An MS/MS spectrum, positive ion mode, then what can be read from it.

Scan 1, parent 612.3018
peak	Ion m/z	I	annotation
1	69.0707	32	C5H9+
2	81.0706	44	C6H9+
3	95.0861	51	C7H11+
4	105.0703	84	C8H9+
5	109.1015	39	C8H13+
6	119.0859	45	C9H11+
7	131.0859	49	C10H11+
8	145.1012	100	C11H13+
9	173.1325	43	C13H17+
10	243.2111	58	C18H27+
11	271.2055	75	C19H27O+
12	386.2324	62	C23H32NO4+
13	404.2427	88	C23H34NO5+
14	432.2384	83	C24H34NO6+
Ion C30H46NO12+, likely [M+H]+ of C30H45NO12; structure open. Estimated probability 0.84. Energy setting: 27.5.

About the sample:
Organism listed for the study: Sagittaria trifolia
MS platform: Q Exactive
Title: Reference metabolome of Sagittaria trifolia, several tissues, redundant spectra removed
